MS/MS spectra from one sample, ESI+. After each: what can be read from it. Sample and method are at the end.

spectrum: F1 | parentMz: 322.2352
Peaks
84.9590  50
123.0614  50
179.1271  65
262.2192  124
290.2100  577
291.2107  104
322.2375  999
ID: C19H32NO3+; most likely C19H31NO3 as [M+H]+. No structure assigned. A better scan would help confirm this. (p = 0.81). It comes off at 290 s.
Candidates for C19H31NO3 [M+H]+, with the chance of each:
Penicolinate D, COC(=O)c1ccc(CCCCCCCCCCC(C)O)cn1 (0.08)
CCCCCCCCC1CCC(O)c2[nH]c(C)c(OC)c(=O)c21 (0.03)
other (0.89)
Peak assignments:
322.2375 C19H32NO3+ (precursor)
290.2100 C18H28NO2+ loss of CH4O

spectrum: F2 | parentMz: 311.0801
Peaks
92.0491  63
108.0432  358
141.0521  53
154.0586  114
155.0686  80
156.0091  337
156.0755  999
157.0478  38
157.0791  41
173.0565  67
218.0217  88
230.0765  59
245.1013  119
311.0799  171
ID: Likely Sulfadimethoxine, COc1cc(NS(=O)(=O)c2ccc(N)cc2)nc(OC)n1 (C12H14N4O4S, [M+H]+). Class: Benzene and substituted derivatives. (p = 0.79). It comes off at 234 s.
Candidates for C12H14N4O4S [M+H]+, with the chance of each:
Sulfadimethoxine, COc1cc(NS(=O)(=O)c2ccc(N)cc2)nc(OC)n1 (0.79)
sulphamoprine, COc1cc(OC)nc(NS(=O)(=O)c2ccc(N)cc2)n1 (0.09)
Sulfadoxine, COc1ncnc(NS(=O)(=O)c2ccc(N)cc2)c1OC (0.05)
other (0.07)
Peak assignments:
311.0799 C12H15N4O4S+ (precursor)
245.1013 C12H13N4O2+ loss of H2O2S
218.0217 C6H8N3O4S+ (piece *S(=O)(=O)Nc1cc(OC)nc(OC)n1)
173.0565 C6H9N2O4+ loss of C6H6N2S
156.0755 C6H10N3O2+ (piece *Nc1cc(OC)nc(OC)n1)
156.0091 C4H4N4OS+•
92.0491 C6H6N+ (piece *c1ccc(N)cc1)

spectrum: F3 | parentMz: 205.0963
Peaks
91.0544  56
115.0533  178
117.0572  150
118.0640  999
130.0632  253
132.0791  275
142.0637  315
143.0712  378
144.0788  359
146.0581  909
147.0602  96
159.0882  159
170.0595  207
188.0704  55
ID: Ion formula C11H13N2O2+; adduct and structure open. A better scan would help confirm this. Much of the strong signal is not assigned to this ion. It comes off at 60 s.

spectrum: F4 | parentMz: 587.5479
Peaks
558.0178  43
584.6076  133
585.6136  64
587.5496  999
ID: Ion formula C36H72N2NaO2+; adduct and structure open. Another ion of the same compound would help confirm this. It comes off at 562 s.

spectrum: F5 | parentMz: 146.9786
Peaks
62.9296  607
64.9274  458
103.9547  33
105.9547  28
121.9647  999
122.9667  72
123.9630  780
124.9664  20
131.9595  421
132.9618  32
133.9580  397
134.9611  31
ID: Reads as inorganic or metal-containing ion. (p = 0.80). It comes off at 518 s.

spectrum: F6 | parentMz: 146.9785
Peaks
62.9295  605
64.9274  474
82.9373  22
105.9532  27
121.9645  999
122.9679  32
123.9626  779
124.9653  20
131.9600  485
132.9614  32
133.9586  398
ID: Reads as inorganic or metal-containing ion. (p = 0.80). It comes off at 549 s.

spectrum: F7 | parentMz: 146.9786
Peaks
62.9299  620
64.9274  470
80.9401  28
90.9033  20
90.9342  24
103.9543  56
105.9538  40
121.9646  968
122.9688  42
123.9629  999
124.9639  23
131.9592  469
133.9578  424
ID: Reads as inorganic or metal-containing ion. (p = 0.80). It comes off at 487 s.

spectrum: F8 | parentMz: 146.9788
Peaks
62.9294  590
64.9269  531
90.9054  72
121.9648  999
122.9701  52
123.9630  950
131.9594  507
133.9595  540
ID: Reads as inorganic or metal-containing ion. (p = 0.80). It comes off at 456 s.

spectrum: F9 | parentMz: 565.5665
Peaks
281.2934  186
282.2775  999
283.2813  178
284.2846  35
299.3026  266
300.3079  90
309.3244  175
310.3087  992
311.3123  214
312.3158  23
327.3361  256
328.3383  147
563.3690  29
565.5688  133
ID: [M+H]+ of C36H72N2O2; probably N-[2-(hexadecanoylamino)ethyl]octadecanamide, CCCCCCCCCCCCCCCCCC(=O)NCCNC(=O)CCCCCCCCCCCCCCC or a near isomer. (p = 0.73). It comes off at 564 s.
Candidates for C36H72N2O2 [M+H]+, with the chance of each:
N-[2-(hexadecanoylamino)ethyl]octadecanamide, CCCCCCCCCCCCCCCCCC(=O)NCCNC(=O)CCCCCCCCCCCCCCC (0.73)
other (0.27)
Peak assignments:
565.5688 C36H73N2O2+ (precursor)
327.3361 C20H43N2O+
310.3087 C20H40NO+
309.3244 C20H41N2+
282.2775 C18H36NO+
281.2934 C18H37N2+

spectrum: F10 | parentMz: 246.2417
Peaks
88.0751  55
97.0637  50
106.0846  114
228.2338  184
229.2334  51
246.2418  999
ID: Ion formula C14H32NO2+; adduct and structure open. A better scan would help confirm this. It comes off at 276 s.

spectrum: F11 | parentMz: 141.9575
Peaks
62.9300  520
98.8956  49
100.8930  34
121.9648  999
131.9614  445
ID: Reads as inorganic or metal-containing ion. (p = 0.80). It comes off at 508 s.

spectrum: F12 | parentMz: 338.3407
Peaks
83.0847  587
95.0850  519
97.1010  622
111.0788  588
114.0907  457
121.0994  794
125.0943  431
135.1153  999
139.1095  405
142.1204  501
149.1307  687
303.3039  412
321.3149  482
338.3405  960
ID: A weak lead: FA 22:1 amide, C22H43NO, [M+H]+. (p = 0.50). It comes off at 553 s.
Peak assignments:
338.3405 C22H44NO+ (precursor)
321.3149 C22H41O+ loss of NH3
303.3039 C22H39+ loss of H2O + NH3
135.1153 C10H15+
114.0907 C6H12NO+
97.1010 C7H13+
95.0850 C7H11+
83.0847 C6H11+

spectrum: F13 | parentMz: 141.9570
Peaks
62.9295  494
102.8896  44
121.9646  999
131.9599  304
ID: Reads as inorganic or metal-containing ion. (p = 0.80). It comes off at 453 s.

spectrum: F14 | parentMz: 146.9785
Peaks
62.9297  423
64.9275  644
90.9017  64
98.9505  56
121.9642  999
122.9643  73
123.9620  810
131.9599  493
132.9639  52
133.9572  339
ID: Reads as inorganic or metal-containing ion. (p = 0.80). It comes off at 424 s.

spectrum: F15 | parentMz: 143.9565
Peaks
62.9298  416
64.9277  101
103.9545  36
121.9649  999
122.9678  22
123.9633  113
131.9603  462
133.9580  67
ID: Reads as inorganic or metal-containing ion. (p = 0.80). It comes off at 547 s.

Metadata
Organism: Mus musculus
Mass spectrometer: impact
Study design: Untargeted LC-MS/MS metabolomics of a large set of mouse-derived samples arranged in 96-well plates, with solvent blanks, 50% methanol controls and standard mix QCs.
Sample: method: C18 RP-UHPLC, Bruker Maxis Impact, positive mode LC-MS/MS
Keywords: GNPS, Metabolomics, mus musculus
Accession: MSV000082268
